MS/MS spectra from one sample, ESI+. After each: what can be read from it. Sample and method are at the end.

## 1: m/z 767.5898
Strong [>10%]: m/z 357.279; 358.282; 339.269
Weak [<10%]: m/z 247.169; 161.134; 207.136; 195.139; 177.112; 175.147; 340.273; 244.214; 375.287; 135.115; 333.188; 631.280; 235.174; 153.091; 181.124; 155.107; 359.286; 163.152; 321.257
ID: Tentatively CC(CCC(=O)OC1CCC2(C)C(CCC3C2CC(O)C2(C)C(C(C)CCC(=O)O)CCC32)C1)C1CCC2C3CCC4CC(O)CCC4(C)C3CC(O)C12C or a related isomer (C48H78O7, [M+H]+). Likely class: Steroids and steroid derivatives. Confidence 0.52. RT 5.4 min.
Fragment ions: 357.279 C24H37O2+; 339.269 C24H35O+; 247.169 C16H23O2+; 207.136 C13H19O2+; 175.147 C13H19+
Possible structures for C48H78O7 [M+H]+ (probability): CC(CCC(=O)OC1CCC2(C)C(C1)CC(O)C1C2CCC2(C)C(C(C)CCC(=O)O)CCC12)C1CCC2C3C(O)CC4CC(O)CCC4(C)C3CCC12C (12%); CC(CCC(=O)OC1CCC2(C)C(CCC3C2CC(O)C2(C)C(C(C)CCC(=O)O)CCC32)C1)C1CCC2C3CCC4CC(O)CCC4(C)C3CC(O)C12C (8%); CC(CCC(=O)O)C1CCC2C3C(O)CC4CC(OC(=O)CCC(C)C5CCC6C7CCC8CC(O)CCC8(C)C7CC(O)C56C)CCC4(C)C3CCC12C (3%); CC(CCC(=O)OC1CCC2(C)C(C1)CC(O)C1C2CCC2(C)C(C(C)CCC(=O)O)CCC12)C1CCC2C3CC(O)C4CC(O)CCC4(C)C3CCC12C (3%); CC(CCC(=O)OC1CC2CC(O)CCC2(C)C2CCC3(C)C(C(C)CCC(=O)O)CCC3C12)C1CCC2C3C(O)CC4CC(O)CCC4(C)C3CCC12C (3%); none of these (71%)

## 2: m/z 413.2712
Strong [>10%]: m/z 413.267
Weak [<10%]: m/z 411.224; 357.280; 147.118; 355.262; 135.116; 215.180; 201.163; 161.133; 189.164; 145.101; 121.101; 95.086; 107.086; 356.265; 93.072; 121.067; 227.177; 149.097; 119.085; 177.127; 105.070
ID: Best ion formula, uncertain: C24H38NaO4+. This ion alone may not settle the call. Confidence 0.86. RT 5.7 min.
Fragment ions: 413.267 precursor; 215.180 C16H23+ (C8H15NaO4 lost); 201.163 C15H21+; 189.164 C14H21+; 177.127 C12H17O+; 161.133 C12H17+; 149.097 C10H13O+; 145.101 C11H13+; 135.116 C10H15+; 121.101 C9H13+; 119.085 C9H11+; 107.086 C8H11+; 105.070 C8H9+; 95.086 C7H11+

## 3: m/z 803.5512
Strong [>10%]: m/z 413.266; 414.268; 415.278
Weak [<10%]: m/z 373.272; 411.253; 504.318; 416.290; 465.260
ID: Best ion formula, uncertain: C48H76NaO8+. This ion alone may not settle the call. Confidence 0.61. RT 5.5 min.

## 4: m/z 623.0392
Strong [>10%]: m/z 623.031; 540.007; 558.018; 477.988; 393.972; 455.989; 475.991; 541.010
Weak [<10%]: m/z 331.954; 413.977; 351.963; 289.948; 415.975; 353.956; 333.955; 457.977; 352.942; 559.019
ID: Likely inorganic or metal-containing ion. A better scan would help confirm this. Confidence 0.78. RT 8.1 min.

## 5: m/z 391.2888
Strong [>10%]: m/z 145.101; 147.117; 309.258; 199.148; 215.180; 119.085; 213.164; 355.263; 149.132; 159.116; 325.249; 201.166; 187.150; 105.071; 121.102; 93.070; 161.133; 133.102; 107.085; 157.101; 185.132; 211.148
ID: Tentatively 12-Ketolithocholic acid, CC(CCC(=O)O)C1CCC2C3CCC4CC(O)CCC4(C)C3CC(=O)C12C (C24H38O4, [M+H]+). Likely class: Steroids and steroid derivatives. Confidence 0.50. RT 5.7 min.
Fragment ions: 355.263 C24H35O2+ (2 H2O lost); 325.249 C23H33O+ (CH6O3 lost); 309.258 C23H33+ (CH6O4 lost); 215.180 C16H23+ (C8H16O4 lost); 213.164 C16H21+ (C8H18O4 lost); 211.148 C16H19+ (C8H20O4 lost); 199.148 C15H19+ (C9H20O4 lost); 185.132 C14H17+; 161.133 C12H17+; 159.116 C12H15+; 157.101 C12H13+; 149.132 C11H17+; 147.117 C11H15+; 145.101 C11H13+; 133.102 C10H13+; 121.102 C9H13+; 119.085 C9H11+; 107.085 C8H11+; 105.071 C8H9+; 93.070 C7H9+
Possible structures for C24H38O4 [M+H]+ (probability): 12-Ketolithocholic acid, CC(CCC(=O)O)C1CCC2C3CCC4CC(O)CCC4(C)C3CC(=O)C12C (50%); 7beta-Hydroxy-12-oxo-5beta-cholan-24-oic Acid, CC(CCC(=O)O)C1CCC2C3C(O)CC4CCCCC4(C)C3CC(=O)C12C (4%); none of these (46%)

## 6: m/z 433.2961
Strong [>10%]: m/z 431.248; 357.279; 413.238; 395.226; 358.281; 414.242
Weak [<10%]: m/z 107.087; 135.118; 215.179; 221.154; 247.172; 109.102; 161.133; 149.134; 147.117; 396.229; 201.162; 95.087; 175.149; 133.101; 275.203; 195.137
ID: Best ion formula, uncertain: C24H42NaO5+. This ion alone may not settle the call. Some main peaks are unassigned, so the spectrum may be mixed. RT 6.0 min.

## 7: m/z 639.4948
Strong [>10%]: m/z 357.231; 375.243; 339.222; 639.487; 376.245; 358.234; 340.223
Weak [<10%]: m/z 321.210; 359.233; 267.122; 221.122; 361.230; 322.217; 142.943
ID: Best ion formula, uncertain: C36H67N2O7+. The call may need more than this one scan. RT 7.2 min.

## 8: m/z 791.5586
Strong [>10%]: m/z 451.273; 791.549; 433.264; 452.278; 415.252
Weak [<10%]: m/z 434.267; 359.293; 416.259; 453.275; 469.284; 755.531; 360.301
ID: Best ion formula, uncertain: C48H80KO6+. This ion alone may not settle the call. Some main peaks are unassigned, so the spectrum may be mixed. RT 6.9 min.

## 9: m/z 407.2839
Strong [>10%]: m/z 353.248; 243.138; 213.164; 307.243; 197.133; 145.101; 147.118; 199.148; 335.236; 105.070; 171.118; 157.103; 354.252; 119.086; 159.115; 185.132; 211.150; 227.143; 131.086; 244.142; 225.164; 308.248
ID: Tentatively 3-alpha-7-beta-12-keto, CC(CCC(=O)O)C1CCC2C3C(O)CC4CC(O)CCC4(C)C3CC(=O)C12C (C24H38O5, [M+H]+). A better scan would help confirm this. Confidence 0.69. RT 5.0 min.
Fragment ions: 353.248 C24H33O2+ (3 H2O lost); 335.236 C24H31O+ (H8O4 lost); 213.164 C16H21+ (C8H18O5 lost); 199.148 C15H19+; 197.133 C15H17+; 185.132 C14H17+; 171.118 C13H15+; 159.115 C12H15+; 147.118 C11H15+; 145.101 C11H13+; 131.086 C10H11+; 119.086 C9H11+; 105.070 C8H9+
Possible structures for C24H38O5 [M+H]+ (probability): 3-alpha-7-beta-12-keto, CC(CCC(=O)O)C1CCC2C3C(O)CC4CC(O)CCC4(C)C3CC(=O)C12C (69%); none of these (31%)

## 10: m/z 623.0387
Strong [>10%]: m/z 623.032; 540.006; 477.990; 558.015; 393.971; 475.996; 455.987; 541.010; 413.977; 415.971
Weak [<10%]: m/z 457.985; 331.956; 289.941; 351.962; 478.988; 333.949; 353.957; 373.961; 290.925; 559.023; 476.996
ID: Likely inorganic or metal-containing ion. A better scan would help confirm this. Confidence 0.77. RT 7.5 min.

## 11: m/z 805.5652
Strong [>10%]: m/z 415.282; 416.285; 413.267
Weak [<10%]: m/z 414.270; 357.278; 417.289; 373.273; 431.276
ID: Best ion formula, uncertain: C48H78NaO8+. Confidence 0.64. RT 5.6 min.
Possible structures for C48H78O8 [M+Na]+ (probability): CC(CCC(=O)OC1CCC2(C)C(C1)CC(O)C1C2CC(O)C2(C)C(C(C)CCC(=O)O)CCC12)C1CCC2C3CCC4CC(O)CCC4(C)C3CC(O)C12C (13%); CC(CCC(=O)OC1CCC2(C)C(C1)CC(O)C1C2CC(O)C2(C)C(C(C)CCC(=O)O)CCC12)C1CCC2C3C(O)CC4CC(O)CCC4(C)C3CCC12C (11%); none of these (76%)

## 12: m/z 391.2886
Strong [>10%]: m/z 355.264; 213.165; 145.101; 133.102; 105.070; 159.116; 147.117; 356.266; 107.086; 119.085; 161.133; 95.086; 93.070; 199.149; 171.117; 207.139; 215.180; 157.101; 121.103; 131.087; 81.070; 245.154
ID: Best ion formula, uncertain: C24H39O4+. Likely class: Steroids and steroid derivatives. A better scan would help confirm this. Confidence 0.86. RT 5.2 min.
Fragment ions: 355.264 C24H35O2+ (2 H2O lost); 245.154 C16H21O2+ (C8H18O2 lost); 215.180 C16H23+ (C8H16O4 lost); 213.165 C16H21+ (C8H18O4 lost); 207.139 C13H19O2+ (C11H20O2 lost); 199.149 C15H19+ (C9H20O4 lost); 171.117 C13H15+; 161.133 C12H17+; 159.116 C12H15+; 157.101 C12H13+; 147.117 C11H15+; 145.101 C11H13+; 133.102 C10H13+; 119.085 C9H11+; 107.086 C8H11+; 105.070 C8H9+; 95.086 C7H11+; 93.070 C7H9+; 81.070 C6H9+
Possible structures (probability): CC(CCC(=O)O)C1CCC2C3CC(=O)C4CC(O)CCC4(C)C3CCC12C as [M+H]+ (13%); 3beta,7beta-Dihydroxychol-5-en-24-oic Acid, CC(CCC(=O)O)C1CCC2C3C(O)C=C4CC(O)CCC4(C)C3CCC12C as [M+H]+ (5%); Muricholic acid, CC(CCC(=O)O)C1CCC2C3C(O)C(O)C4CC(O)CCC4(C)C3CCC12C as [M+H-H2O]+ (3%); 12alpha-hydroxy-3-oxo-5beta-cholan-24-oate, CC(CCC(=O)O)C1CCC2C3CCC4CC(=O)CCC4(C)C3CC(O)C12C as [M+H]+ (3%); none of these (76%)

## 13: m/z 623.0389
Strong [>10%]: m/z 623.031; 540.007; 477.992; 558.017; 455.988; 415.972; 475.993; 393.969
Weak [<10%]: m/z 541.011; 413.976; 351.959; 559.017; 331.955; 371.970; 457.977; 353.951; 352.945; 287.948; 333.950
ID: Likely inorganic or metal-containing ion. A better scan would help confirm this. Confidence 0.78. RT 7.0 min.

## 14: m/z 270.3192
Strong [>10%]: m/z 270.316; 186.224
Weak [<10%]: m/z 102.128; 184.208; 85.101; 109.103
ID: Best ion formula, uncertain: C18H40N+. RT 6.1 min.

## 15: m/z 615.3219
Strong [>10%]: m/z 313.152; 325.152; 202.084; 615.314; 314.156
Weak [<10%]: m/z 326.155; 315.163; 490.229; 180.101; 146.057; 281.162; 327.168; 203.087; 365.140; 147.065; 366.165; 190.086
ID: Tentatively Urobilinogen, CCC1=C(C)C(Cc2[nH]c(Cc3[nH]c(CC4NC(=O)C(C)=C4CC)c(C)c3CCC(=O)O)c(CCC(=O)O)c2C)NC1=O (C33H44N4O6, [M+Na]+). A better scan would help confirm this. Confidence 0.62. RT 5.4 min.
Fragment ions: 615.314 precursor; 180.101 C10H14NO2+
Possible structures for C33H44N4O6 [M+Na]+ (probability): Urobilinogen, CCC1=C(C)C(Cc2[nH]c(Cc3[nH]c(CC4NC(=O)C(C)=C4CC)c(C)c3CCC(=O)O)c(CCC(=O)O)c2C)NC1=O (62%); CCC1=C(C)C(Cc2[nH]c(Cc3[nH]c(CC4NC(=O)C(CC)=C4C)c(C)c3CCC(=O)O)c(CCC(=O)O)c2C)NC1=O (6%); none of these (32%)

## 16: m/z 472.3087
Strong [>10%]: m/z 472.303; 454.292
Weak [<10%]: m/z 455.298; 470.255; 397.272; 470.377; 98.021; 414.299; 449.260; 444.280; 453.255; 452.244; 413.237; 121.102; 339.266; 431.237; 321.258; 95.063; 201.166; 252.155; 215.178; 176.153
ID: [M+Na]+ of C26H43NO5, probably Glycoursodeoxycholic acid, CC(CCC(=O)NCC(=O)O)C1CCC2C3C(O)CC4CC(O)CCC4(C)C3CCC12C. This ion alone may not settle the call. Confidence 0.77. RT 5.3 min.
Fragment ions: 472.303 precursor; 454.292 C26H41NNaO4+ (H2O lost); 252.155 C12H23NNaO3+; 121.102 C9H13+

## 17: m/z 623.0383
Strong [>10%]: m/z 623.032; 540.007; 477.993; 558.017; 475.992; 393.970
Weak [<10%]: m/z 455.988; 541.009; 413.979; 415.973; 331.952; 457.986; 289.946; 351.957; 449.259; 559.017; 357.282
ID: Likely inorganic or metal-containing ion. A better scan would help confirm this. Confidence 0.78. RT 5.9 min.

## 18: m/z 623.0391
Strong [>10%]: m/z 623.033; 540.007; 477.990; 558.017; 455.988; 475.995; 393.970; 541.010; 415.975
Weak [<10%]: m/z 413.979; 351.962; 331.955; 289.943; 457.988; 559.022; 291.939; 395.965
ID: Likely inorganic or metal-containing ion. A better scan would help confirm this. Confidence 0.77. RT 6.5 min.

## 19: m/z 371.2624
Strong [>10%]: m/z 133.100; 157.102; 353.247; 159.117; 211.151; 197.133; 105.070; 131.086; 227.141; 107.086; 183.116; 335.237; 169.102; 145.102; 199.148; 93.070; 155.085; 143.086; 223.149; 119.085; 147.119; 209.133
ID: Best ion formula, uncertain: C24H35O3+. This ion alone may not settle the call. Confidence 0.82. RT 4.9 min.
Fragment ions: 353.247 C24H33O2+ (H2O lost); 335.237 C24H31O+ (2 H2O lost); 227.141 C16H19O+ (C8H16O2 lost); 223.149 C17H19+ (C7H16O3 lost); 209.133 C16H17+ (C8H18O3 lost); 199.148 C15H19+ (C9H16O3 lost); 197.133 C15H17+ (C9H18O3 lost); 183.116 C14H15+ (C10H20O3 lost); 159.117 C12H15+; 157.102 C12H13+; 155.085 C12H11+; 145.102 C11H13+; 143.086 C11H11+; 133.100 C10H13+; 131.086 C10H11+; 119.085 C9H11+; 107.086 C8H11+; 105.070 C8H9+; 93.070 C7H9+

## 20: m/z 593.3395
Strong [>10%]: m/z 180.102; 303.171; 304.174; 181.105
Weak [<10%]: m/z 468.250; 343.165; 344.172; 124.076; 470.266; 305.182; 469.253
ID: Tentatively Urobilinogen, CCC1=C(C)C(Cc2[nH]c(Cc3[nH]c(CC4NC(=O)C(C)=C4CC)c(C)c3CCC(=O)O)c(CCC(=O)O)c2C)NC1=O (C33H44N4O6, [M+H]+). A better scan would help confirm this. Confidence 0.57. RT 5.4 min.
Fragment ions: 344.172 C22H22N3O+; 180.102 C10H14NO2+; 124.076 C7H10NO+
Possible structures for C33H44N4O6 [M+H]+ (probability): Urobilinogen, CCC1=C(C)C(Cc2[nH]c(Cc3[nH]c(CC4NC(=O)C(C)=C4CC)c(C)c3CCC(=O)O)c(CCC(=O)O)c2C)NC1=O (57%); CCC1=C(C)C(Cc2[nH]c(Cc3[nH]c(CC4NC(=O)C(CC)=C4C)c(C)c3CCC(=O)O)c(CCC(=O)O)c2C)NC1=O (5%); none of these (38%)

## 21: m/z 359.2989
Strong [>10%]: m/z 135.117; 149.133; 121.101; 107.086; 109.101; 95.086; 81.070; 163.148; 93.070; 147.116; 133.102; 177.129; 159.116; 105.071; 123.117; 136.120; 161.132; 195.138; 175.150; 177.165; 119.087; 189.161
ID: Tentatively Lithocholic acid, CC(CCC(=O)O)C1CCC2C3CCC4CC(O)CCC4(C)C3CCC12C (C24H40O3, [M+H-H2O]+). Confidence 0.60. RT 6.9 min.
Fragment ions: 195.138 C12H19O2+ (C12H20 lost); 189.161 C14H21+ (C10H18O2 lost); 177.165 C13H21+ (C11H18O2 lost); 163.148 C12H19+ (C12H20O2 lost); 161.132 C12H17+ (C12H22O2 lost); 159.116 C12H15+; 149.133 C11H17+; 147.116 C11H15+; 135.117 C10H15+; 133.102 C10H13+; 123.117 C9H15+; 121.101 C9H13+; 119.087 C9H11+; 109.101 C8H13+; 107.086 C8H11+; 105.071 C8H9+; 95.086 C7H11+; 93.070 C7H9+; 81.070 C6H9+
Possible structures for C24H40O3 [M+H-H2O]+ (probability): Lithocholic acid, CC(CCC(=O)O)C1CCC2C3CCC4CC(O)CCC4(C)C3CCC12C (60%); CC(CCC(=O)O)C1CCC2C3CCC4CCCC(O)C4(C)C3CCC12C (4%); 7alpha-Hydroxy-5beta-cholan-24-oic Acid, CC(CCC(=O)O)C1CCC2C3C(O)CC4CCCCC4(C)C3CCC12C (3%); none of these (33%)

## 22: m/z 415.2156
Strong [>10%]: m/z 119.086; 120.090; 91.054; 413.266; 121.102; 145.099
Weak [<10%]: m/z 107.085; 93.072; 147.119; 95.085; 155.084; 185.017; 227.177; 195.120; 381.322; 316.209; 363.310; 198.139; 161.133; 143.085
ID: Best ion formula, uncertain: C24H31O6+. Confidence 0.66. RT 5.8 min.
Fragment ions: 227.177 C17H23+ (C7H8O6 lost); 195.120 C8H19O5+; 161.133 C12H17+; 155.084 C12H11+; 145.099 C11H13+; 143.085 C11H11+; 121.102 C9H13+; 119.086 C9H11+; 107.085 C8H11+; 95.085 C7H11+; 91.054 C7H7+

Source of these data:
Source: Homo sapiens
Acquired on: maXis
Preparation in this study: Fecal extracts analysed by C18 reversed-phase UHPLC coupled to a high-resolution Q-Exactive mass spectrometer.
Clinical group: Crohn's disease
Material: feces
Title: IBD Severity Part 2 Human Samples
Tags: Human, IBD, Fecal, Serum
